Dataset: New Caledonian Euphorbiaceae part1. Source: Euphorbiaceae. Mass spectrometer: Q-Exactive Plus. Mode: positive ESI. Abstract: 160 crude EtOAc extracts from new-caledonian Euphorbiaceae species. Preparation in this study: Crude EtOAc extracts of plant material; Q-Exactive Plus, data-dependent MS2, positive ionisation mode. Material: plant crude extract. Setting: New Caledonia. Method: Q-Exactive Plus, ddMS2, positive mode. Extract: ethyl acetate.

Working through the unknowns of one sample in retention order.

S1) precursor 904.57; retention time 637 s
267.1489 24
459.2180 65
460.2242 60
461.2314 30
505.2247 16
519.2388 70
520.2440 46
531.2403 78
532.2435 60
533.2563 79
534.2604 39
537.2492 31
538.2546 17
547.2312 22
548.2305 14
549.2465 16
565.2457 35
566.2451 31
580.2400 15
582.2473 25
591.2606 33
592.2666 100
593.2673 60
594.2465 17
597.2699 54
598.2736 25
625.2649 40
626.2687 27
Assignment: Tentative composition C55H75N4O7+. What was isolated is the M+1 isotope of that ion. Confidence 0.51.

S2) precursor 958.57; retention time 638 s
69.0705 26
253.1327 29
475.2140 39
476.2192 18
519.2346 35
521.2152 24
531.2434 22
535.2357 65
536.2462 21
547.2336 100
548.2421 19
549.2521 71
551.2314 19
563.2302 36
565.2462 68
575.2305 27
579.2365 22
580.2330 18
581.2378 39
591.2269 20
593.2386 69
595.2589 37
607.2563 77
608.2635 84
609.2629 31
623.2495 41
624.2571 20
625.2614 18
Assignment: By mass alone: 69.0705 C5H9+. No formula scored well. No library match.

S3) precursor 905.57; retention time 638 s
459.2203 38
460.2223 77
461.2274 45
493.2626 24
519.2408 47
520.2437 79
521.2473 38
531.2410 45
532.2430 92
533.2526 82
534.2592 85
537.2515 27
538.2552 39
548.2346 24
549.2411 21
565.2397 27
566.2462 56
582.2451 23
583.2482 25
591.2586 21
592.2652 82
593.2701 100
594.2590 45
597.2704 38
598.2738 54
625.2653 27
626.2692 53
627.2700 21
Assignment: Tentative composition C55H75N4O7+. What was isolated is the M+2 isotope of that ion. Confidence 0.69.

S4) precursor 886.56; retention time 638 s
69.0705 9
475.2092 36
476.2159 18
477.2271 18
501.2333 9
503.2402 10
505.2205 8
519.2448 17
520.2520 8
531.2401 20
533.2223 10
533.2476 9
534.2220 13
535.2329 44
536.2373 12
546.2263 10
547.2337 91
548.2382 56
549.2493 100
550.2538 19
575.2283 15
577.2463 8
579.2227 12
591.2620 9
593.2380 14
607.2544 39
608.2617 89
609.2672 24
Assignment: Tentative composition C55H73N4O6+. What was isolated is the M+1 isotope of that ion. Confidence 0.72.

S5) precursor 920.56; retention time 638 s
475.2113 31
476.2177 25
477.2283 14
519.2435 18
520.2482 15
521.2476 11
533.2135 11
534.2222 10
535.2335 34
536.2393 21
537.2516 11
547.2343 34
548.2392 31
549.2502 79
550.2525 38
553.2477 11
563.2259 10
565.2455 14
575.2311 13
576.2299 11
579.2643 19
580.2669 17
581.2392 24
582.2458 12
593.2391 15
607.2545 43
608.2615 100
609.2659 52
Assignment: Likely formula C55H74N4O8 ([M+H]+, ion C55H75N4O8+). What was isolated is the M+1 isotope of that ion. Confidence 0.74.

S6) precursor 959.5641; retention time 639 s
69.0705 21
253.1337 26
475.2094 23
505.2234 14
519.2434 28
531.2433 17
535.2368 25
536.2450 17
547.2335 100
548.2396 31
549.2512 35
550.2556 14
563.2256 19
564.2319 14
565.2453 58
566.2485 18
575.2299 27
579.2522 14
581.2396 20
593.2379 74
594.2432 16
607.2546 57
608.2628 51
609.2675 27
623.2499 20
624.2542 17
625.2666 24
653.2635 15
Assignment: By mass alone: 69.0705 C5H9+. No formula scored well. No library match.

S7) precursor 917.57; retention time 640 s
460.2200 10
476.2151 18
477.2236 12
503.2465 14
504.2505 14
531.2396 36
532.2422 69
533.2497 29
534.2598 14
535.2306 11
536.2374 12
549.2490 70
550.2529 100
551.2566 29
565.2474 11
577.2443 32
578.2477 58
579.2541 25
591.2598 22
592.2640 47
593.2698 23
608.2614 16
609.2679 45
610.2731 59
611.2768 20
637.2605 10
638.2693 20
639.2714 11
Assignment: No formula scored well. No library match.

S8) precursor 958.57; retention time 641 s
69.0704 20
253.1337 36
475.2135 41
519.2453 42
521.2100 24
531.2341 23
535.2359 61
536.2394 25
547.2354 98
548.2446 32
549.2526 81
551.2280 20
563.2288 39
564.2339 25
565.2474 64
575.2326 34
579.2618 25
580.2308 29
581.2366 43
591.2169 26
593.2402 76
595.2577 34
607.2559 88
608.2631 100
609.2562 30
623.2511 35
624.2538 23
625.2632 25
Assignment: By mass alone: 69.0704 C5H9+. No formula scored well. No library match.

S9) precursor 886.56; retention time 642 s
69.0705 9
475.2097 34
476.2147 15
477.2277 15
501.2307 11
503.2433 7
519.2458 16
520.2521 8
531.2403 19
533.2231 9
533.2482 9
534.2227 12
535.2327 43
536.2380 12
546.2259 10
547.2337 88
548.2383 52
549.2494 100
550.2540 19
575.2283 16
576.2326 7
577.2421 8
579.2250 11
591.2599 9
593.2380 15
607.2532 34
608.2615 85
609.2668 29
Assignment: Tentative composition C55H73N4O6+. What was isolated is the M+1 isotope of that ion. Confidence 0.57.

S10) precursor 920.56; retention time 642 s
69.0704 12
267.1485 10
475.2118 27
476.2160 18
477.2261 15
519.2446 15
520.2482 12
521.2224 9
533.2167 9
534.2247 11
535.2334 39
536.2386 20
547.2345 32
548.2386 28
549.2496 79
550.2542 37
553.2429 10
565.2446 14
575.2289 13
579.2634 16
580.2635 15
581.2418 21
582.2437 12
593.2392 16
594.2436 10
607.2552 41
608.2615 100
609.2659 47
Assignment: Likely formula C55H74N4O8 ([M+H]+, ion C55H75N4O8+). What was isolated is the M+1 isotope of that ion. Confidence 0.74.

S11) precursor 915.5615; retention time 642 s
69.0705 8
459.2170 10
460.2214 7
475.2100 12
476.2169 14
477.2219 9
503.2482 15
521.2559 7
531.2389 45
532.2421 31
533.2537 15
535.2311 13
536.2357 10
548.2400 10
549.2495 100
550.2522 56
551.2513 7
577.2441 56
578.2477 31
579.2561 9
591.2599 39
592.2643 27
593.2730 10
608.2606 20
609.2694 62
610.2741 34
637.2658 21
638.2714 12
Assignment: By mass alone: 69.0705 C5H9+. No formula scored well. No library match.

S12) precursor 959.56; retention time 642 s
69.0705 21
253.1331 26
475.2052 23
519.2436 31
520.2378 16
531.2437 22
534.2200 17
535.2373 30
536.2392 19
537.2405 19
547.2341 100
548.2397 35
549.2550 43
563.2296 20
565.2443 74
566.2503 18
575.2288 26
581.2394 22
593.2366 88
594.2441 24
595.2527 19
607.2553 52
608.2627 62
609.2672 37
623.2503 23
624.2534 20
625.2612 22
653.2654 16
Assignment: By mass alone: 69.0705 C5H9+. No formula scored well. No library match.

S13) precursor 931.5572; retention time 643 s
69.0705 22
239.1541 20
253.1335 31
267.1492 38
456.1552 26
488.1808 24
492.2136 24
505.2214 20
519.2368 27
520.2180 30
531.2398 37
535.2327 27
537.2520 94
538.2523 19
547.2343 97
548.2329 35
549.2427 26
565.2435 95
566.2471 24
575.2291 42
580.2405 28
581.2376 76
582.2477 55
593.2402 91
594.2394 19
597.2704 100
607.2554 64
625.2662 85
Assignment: By mass alone: 69.0705 C5H9+. No formula scored well. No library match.

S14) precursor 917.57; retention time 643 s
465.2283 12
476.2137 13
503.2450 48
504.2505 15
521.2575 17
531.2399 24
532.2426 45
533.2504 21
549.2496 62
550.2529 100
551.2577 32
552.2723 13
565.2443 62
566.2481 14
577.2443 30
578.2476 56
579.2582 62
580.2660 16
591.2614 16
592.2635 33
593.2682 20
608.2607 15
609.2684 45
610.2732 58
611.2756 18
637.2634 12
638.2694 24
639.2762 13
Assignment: No formula scored well. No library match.

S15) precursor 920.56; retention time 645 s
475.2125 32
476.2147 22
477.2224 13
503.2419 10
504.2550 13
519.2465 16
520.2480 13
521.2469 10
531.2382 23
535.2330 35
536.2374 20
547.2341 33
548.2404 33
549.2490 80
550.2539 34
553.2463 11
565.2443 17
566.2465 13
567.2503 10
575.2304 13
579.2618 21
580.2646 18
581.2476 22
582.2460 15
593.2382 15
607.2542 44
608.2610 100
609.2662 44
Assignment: Likely formula C55H74N4O8 ([M+H]+, ion C55H75N4O8+). What was isolated is the M+1 isotope of that ion. Confidence 0.74.

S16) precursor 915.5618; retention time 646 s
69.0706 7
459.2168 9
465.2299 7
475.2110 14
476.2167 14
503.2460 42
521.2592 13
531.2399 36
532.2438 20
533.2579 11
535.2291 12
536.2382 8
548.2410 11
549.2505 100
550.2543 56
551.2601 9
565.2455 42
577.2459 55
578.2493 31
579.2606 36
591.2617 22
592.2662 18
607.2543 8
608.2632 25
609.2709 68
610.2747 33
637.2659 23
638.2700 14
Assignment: By mass alone: 69.0706 C5H9+. No formula scored well. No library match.

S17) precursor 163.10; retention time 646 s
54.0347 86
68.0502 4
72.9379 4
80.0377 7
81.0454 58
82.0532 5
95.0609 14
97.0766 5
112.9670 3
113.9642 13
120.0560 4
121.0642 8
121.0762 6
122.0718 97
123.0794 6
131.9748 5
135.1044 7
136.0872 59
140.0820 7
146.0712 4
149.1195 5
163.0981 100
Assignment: By mass alone: 136.0872 C7H10N3+, 121.0762 C7H9N2+, 95.0609 C5H7N2+, 81.0454 C4H5N2+. No formula scored well. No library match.

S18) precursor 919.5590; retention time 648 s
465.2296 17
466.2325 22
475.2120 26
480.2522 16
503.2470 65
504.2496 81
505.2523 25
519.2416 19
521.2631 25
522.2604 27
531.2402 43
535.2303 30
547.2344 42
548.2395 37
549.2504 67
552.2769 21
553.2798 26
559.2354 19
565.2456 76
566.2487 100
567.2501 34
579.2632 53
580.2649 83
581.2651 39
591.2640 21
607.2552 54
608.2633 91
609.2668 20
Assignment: No formula scored well. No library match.

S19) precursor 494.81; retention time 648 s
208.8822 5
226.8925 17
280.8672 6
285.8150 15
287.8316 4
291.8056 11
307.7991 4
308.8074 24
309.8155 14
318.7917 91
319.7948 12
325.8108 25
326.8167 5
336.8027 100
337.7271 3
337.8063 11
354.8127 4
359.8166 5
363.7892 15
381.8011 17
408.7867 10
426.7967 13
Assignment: Likely inorganic or metal-containing ion. Confidence 0.80.
